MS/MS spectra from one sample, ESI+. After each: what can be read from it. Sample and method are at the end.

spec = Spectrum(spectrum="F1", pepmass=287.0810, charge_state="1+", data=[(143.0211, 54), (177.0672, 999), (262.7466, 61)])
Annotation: Best ion formula, uncertain: C9H21O6P2+. A better scan would help confirm this. RT 7.4 min.
Peak formulas, by exact mass: 177.0672 C7H14O3P+
Ranked candidates for C9H20O6P2 [M+H]+: CCC1(COP(C)(=O)OC)COP(C)(=O)OC1 0.27 | other 0.73

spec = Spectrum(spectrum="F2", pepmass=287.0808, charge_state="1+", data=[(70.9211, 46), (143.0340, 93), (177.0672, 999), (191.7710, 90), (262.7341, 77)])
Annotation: Best ion formula, uncertain: C9H21O6P2+. A better scan would help confirm this. RT 8.3 min.
Peak formulas, by exact mass: 177.0672 C7H14O3P+
Ranked candidates for C9H20O6P2 [M+H]+: CCC1(COP(C)(=O)OC)COP(C)(=O)OC1 0.25 | other 0.75

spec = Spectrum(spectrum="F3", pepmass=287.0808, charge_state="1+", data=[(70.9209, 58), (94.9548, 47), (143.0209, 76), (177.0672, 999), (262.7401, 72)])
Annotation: Best ion formula, uncertain: C9H21O6P2+. A better scan would help confirm this. RT 9.1 min.
Peak formulas, by exact mass: 177.0672 C7H14O3P+
Ranked candidates for C9H20O6P2 [M+H]+: CCC1(COP(C)(=O)OC)COP(C)(=O)OC1 0.25 | other 0.75

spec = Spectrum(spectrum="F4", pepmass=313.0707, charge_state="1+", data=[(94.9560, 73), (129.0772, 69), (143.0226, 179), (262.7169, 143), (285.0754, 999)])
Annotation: C17H13O6+; most likely C17H12O6 as [M+H]+. No structure assigned. RT 9.5 min.
Peak formulas, by exact mass: 285.0754 C16H13O5+ (loss of CO)
Ranked candidates for C17H12O6 [M+H]+: Aflatoxin b1, COc1cc2c(c3oc(=O)c4c(c13)CCC4=O)C1C=COC1O2 0.36 | other 0.64

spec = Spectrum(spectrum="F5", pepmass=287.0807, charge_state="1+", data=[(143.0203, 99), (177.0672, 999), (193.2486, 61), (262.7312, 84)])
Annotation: C9H21O6P2+; most likely C9H20O6P2 as [M+H]+. No structure assigned. RT 9.9 min.
Peak formulas, by exact mass: 177.0672 C7H14O3P+
Ranked candidates for C9H20O6P2 [M+H]+: CCC1(COP(C)(=O)OC)COP(C)(=O)OC1 0.46 | other 0.54

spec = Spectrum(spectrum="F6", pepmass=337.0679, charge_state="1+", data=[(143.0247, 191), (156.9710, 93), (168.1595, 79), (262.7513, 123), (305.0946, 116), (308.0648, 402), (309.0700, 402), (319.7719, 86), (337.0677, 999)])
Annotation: Best ion formula, uncertain: C23H13OS+. RT 10.0 min.

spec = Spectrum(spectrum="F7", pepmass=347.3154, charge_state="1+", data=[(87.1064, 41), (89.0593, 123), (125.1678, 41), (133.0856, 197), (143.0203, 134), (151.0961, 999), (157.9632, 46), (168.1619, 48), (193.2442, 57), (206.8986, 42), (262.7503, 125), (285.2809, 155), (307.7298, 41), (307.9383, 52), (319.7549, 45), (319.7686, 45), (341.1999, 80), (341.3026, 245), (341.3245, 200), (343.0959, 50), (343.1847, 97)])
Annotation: Best ion formula, uncertain: C20H43O4+. RT 10.0 min.
Peak formulas, by exact mass: 151.0961 C6H15O4+
Ranked candidates for C20H42O4 [M+H]+: 2-[2-(2-tetradecoxyethoxy)ethoxy]ethanol, CCCCCCCCCCCCCCOCCOCCOCCO 0.30 | 2-[2-(2-tetradecan-2-yloxyethoxy)ethoxy]ethanol, CCCCCCCCCCCCC(C)OCCOCCOCCO 0.08 | other 0.62

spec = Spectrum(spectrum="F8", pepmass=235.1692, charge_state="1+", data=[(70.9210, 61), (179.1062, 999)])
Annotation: C15H23O2+; most likely C15H22O2 as [M+H]+. No structure assigned. RT 10.6 min.
Peak formulas, by exact mass: 179.1062 C11H15O2+ (loss of C4H8)
Ranked candidates for C15H22O2 [M+H]+: butyl 4-tert-butylbenzoate, CCCCOC(=O)c1ccc(C(C)(C)C)cc1 0.12 | butan-2-yl 4-tert-butylbenzoate, CCC(C)OC(=O)c1ccc(C(C)(C)C)cc1 0.04 | butyl 4-butylbenzoate, CCCCOC(=O)c1ccc(CCCC)cc1 0.03 | other 0.81

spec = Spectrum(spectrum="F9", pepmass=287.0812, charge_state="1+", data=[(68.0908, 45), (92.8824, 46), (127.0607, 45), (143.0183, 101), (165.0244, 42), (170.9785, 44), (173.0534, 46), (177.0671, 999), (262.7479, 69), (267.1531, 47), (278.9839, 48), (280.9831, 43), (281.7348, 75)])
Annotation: C9H21O6P2+; most likely C9H20O6P2 as [M+H]+. No structure assigned. A better scan would help confirm this. RT 10.7 min.
Peak formulas, by exact mass: 177.0671 C7H14O3P+
Ranked candidates for C9H20O6P2 [M+H]+: CCC1(COP(C)(=O)OC)COP(C)(=O)OC1 0.27 | other 0.73

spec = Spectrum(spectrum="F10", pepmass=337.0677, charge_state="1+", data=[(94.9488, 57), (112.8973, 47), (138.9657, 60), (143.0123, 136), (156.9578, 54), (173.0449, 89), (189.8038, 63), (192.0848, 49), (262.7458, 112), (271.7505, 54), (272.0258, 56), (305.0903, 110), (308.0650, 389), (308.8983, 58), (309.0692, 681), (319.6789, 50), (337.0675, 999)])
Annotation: Best ion formula, uncertain: C17H14NaO6+. RT 10.8 min.

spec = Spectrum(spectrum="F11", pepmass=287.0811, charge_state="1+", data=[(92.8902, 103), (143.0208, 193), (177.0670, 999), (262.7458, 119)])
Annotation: C9H21O6P2+; most likely C9H20O6P2 as [M+H]+. No structure assigned. A better scan would help confirm this. RT 11.5 min.
Peak formulas, by exact mass: 177.0670 C7H14O3P+
Ranked candidates for C9H20O6P2 [M+H]+: CCC1(COP(C)(=O)OC)COP(C)(=O)OC1 0.27 | other 0.73

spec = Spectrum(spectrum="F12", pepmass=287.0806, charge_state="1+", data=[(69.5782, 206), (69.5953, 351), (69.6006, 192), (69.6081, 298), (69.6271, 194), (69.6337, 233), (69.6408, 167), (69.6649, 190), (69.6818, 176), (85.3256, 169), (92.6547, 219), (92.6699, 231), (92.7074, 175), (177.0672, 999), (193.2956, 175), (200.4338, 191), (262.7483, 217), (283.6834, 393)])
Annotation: Best ion formula, uncertain: C9H21O6P2+. A better scan would help confirm this. Much of the strong signal is not assigned to this ion. RT 11.6 min.

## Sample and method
Mass spectrometer: LTQ Orbitrap
Method: positive ionization, DDA, LTQ Orbitrap
Run type: blank
Study: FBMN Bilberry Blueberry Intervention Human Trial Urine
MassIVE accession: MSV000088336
